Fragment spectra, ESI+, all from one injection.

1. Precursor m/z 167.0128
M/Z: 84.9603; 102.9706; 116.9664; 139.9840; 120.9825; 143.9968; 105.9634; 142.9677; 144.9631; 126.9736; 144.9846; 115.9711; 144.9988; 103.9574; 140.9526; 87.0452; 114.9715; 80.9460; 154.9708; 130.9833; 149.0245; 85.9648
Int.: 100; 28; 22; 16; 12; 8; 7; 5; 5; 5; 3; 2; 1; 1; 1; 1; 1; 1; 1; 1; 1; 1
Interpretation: Likely inorganic or metal-containing ion. (p = 0.80). Retention time: 43 s.

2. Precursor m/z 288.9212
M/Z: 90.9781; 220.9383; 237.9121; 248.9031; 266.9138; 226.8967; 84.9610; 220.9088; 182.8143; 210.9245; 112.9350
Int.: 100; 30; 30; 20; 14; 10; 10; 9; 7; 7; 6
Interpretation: Likely inorganic or metal-containing ion. (p = 0.80). Retention time: 43 s.

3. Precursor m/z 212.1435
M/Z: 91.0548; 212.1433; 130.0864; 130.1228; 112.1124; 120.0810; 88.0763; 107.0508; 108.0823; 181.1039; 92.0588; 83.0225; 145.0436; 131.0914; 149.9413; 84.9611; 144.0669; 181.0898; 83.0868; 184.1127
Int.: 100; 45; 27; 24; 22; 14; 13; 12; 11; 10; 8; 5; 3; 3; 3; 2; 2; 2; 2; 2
ion: C7H7+ benzyl/tropylium; C15H18N+ precursor; -; -; C7H14N+; C8H10N+ (piece *N(C)Cc1ccccc1); -; -; -; -; -; -; -; -; -; -; -; -; -; -
Interpretation: Likely dibemethine, CN(Cc1ccccc1)Cc1ccccc1 (C15H17N, [M+H]+). Class: Benzene and substituted derivatives. (p = 0.75). Retention time: 157 s.
Possible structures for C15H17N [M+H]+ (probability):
dibemethine, CN(Cc1ccccc1)Cc1ccccc1: 0.75
other: 0.25

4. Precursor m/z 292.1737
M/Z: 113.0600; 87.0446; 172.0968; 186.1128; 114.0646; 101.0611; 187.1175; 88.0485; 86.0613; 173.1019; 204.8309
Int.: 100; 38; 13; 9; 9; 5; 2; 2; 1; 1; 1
ion: C6H9O2+; C4H7O2+; C8H14NO3+; C9H16NO3+; -; C5H9O2+; -; -; -; -; -
Interpretation: Ion formula probably C13H26NO6+. (p = 0.66). Retention time: 240 s.

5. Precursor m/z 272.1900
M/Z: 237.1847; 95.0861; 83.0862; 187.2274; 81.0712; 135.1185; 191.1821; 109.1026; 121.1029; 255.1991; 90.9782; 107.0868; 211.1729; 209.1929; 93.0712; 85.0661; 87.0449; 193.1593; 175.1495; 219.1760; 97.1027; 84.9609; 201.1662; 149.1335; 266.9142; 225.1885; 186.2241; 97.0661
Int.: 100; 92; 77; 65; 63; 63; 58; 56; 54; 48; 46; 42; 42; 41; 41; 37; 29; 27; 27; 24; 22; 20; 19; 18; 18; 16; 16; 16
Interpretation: Fragments with one fitting formula: 149.1335 C11H17+, 95.0861 C7H11+, 83.0862 C6H11+. Retention time: 295 s.

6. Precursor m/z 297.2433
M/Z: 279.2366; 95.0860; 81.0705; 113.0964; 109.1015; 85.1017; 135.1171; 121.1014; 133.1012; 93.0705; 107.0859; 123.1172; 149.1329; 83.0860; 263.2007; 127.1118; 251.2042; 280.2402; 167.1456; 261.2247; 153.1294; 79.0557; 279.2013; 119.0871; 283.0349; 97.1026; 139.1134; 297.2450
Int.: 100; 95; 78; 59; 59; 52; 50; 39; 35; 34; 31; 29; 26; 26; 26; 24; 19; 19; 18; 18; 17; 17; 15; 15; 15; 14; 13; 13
ion: -; C7H11+; C6H9+; C7H13O+; C8H13+; C6H13+; C10H15+; C9H13+; C10H13+; C7H9+; C8H11+; C9H15+; C11H17+; C6H11+; C17H27O2+; C8H15O+; -; -; -; -; -; -; -; -; -; -; -; C18H33O3+ precursor
Interpretation: The ion is C18H33O3+. (p = 1.00). Retention time: 303 s.

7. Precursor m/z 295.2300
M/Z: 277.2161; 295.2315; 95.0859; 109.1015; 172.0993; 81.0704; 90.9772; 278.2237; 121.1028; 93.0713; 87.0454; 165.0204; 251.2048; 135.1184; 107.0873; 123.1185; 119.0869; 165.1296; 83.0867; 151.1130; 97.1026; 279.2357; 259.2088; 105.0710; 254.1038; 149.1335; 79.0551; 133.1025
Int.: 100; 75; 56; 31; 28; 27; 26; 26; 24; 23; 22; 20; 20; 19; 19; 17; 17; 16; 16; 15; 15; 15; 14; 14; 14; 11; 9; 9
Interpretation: Losses from the precursor: 2 H2O to 259.2088. Fragments with one fitting formula: 151.1130 C10H15O+, 95.0859 C7H11+, 81.0704 C6H9+, 79.0551 C6H7+. Retention time: 307 s.

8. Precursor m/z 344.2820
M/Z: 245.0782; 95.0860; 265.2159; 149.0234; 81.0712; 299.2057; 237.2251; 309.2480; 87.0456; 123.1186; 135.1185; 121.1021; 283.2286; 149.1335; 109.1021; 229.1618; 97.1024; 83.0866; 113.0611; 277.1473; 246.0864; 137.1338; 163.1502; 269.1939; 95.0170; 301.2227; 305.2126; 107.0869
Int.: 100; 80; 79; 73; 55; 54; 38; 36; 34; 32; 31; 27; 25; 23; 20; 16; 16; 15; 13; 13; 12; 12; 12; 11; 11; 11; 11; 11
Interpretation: Fragments with one fitting formula: 121.1021 C9H13+, 109.1021 C8H13+, 95.0860 C7H11+, 83.0866 C6H11+. Retention time: 311 s.

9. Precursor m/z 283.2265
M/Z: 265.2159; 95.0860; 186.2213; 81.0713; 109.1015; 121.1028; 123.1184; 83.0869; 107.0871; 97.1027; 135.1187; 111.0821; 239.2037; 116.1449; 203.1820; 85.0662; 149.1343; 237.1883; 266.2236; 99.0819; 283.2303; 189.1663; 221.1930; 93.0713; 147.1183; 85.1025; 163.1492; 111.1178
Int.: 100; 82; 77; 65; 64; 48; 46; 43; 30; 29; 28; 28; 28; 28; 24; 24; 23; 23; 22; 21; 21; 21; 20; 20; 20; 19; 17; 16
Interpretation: The ion is C17H31O3+. Another ion of the same compound would help confirm this. Retention time: 311 s.

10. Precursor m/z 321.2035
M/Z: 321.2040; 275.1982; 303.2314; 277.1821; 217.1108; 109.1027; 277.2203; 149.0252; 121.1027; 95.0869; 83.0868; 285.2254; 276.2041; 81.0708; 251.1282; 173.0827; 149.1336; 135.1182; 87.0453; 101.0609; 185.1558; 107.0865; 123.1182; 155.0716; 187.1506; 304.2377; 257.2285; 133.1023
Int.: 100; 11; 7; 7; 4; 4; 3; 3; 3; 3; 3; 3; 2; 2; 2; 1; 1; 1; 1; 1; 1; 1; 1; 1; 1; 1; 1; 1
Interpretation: Ion formula probably C17H30NaO4+. Another ion of the same compound would help confirm this. Retention time: 315 s.

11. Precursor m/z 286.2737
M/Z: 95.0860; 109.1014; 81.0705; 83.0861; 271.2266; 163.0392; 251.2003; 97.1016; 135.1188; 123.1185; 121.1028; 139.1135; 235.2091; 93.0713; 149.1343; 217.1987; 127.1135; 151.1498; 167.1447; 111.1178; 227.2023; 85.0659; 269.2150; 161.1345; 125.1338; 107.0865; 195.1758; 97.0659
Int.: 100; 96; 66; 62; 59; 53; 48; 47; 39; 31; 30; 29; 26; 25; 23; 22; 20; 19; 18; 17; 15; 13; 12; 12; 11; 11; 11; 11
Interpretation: Likely formula C17H32O2 ([M+NH4]+, ion C17H36NO2+). Retention time: 320 s.

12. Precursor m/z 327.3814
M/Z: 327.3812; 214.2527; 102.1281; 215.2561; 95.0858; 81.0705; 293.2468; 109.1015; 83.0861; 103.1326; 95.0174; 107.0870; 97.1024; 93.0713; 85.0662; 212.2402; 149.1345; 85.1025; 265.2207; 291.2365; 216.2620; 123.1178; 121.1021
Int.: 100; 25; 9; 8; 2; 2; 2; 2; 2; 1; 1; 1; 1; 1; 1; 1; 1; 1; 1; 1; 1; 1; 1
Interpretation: The ion is C22H48N+. Class: Organonitrogen compounds. What was isolated is the M+1 isotope of that ion. (p = 0.96). Retention time: 320 s.

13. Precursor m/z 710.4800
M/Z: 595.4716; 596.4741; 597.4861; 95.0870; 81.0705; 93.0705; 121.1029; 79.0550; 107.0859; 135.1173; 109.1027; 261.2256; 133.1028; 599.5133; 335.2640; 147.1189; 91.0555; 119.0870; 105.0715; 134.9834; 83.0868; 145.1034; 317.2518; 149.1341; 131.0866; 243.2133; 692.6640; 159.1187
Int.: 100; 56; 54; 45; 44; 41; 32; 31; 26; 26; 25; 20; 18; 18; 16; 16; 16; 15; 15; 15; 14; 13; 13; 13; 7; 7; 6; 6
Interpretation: The ion is C39H69NO8P+. Retention time: 349 s.

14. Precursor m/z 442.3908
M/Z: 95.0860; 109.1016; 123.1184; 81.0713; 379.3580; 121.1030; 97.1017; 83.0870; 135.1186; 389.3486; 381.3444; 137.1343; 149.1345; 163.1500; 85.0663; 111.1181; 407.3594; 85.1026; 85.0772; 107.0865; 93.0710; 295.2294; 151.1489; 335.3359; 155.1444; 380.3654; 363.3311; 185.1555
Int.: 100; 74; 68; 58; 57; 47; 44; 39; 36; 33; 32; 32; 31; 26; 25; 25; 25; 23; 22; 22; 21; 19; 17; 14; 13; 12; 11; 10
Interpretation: Fragments with one fitting formula: 155.1444 C10H19O+, 151.1489 C11H19+, 109.1016 C8H13+, 107.0865 C8H11+, 97.1017 C7H13+, 95.0860 C7H11+. Retention time: 351 s.

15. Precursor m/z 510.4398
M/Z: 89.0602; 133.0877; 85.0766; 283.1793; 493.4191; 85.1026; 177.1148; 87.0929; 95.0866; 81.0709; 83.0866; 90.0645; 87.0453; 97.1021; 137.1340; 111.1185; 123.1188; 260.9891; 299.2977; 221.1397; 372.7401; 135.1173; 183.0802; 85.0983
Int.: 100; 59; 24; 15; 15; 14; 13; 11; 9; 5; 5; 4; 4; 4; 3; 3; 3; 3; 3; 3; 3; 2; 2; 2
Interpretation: Fragments with one fitting formula: 95.0866 C7H11+, 89.0602 C4H9O2+, 85.0766 C4H9N2+, 81.0709 C6H9+. Commonly read as 89.0602 (polyethylene glycol unit), though other structures fit. Retention time: 353 s.

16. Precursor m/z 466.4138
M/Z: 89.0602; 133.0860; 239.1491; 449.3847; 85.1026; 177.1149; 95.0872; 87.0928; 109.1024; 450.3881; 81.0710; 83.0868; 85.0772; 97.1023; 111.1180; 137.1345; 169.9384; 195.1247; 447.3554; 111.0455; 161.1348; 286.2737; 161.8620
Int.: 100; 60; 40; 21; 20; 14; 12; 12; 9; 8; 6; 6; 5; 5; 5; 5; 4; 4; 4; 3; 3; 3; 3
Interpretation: Fragments with one fitting formula: 89.0602 C4H9O2+, 81.0710 C6H9+. Commonly read as 89.0602 (polyethylene glycol unit), though other structures fit. Retention time: 354 s.

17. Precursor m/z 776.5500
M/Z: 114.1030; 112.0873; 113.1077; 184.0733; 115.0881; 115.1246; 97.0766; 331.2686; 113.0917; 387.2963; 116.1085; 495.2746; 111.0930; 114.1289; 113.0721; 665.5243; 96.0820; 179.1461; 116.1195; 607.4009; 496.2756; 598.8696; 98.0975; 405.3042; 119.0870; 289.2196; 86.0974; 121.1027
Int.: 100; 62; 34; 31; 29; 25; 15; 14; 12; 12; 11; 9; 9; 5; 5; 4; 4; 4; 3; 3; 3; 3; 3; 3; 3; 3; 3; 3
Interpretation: Fragments with one fitting formula: 114.1030 C5H12N3+, 113.1077 C6H13N2+, 112.0873 C5H10N3+, 97.0766 C5H9N2+. Retention time: 360 s.

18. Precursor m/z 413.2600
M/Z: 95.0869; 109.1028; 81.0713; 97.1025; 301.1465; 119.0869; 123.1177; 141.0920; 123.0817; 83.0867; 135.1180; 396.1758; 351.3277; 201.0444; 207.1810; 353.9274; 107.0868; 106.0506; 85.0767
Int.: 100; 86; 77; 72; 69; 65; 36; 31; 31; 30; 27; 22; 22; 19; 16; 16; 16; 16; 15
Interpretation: Fragments with one fitting formula: 141.0920 C8H13O2+, 135.1180 C10H15+, 123.1177 C9H15+, 106.0506 C3H8NO3+, 85.0767 C4H9N2+. Retention time: 364 s.

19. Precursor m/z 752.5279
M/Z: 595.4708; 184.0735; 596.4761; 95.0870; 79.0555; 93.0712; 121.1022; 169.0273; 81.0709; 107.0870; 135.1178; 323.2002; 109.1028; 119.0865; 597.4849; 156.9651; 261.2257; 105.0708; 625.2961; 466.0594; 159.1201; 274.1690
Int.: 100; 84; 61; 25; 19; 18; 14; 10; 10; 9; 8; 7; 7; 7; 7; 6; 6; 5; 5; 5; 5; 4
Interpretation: Fragments with one fitting formula: 135.1178 C10H15+, 121.1022 C9H13+, 119.0865 C9H11+, 105.0708 C8H9+, 81.0709 C6H9+. Retention time: 372 s.

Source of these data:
Source: Zea mays
Instrument: Q-Exactive
Method: Q-Exactive LC-MS/MS
Health: healthy
Data set: 3D-Maize I
Accession: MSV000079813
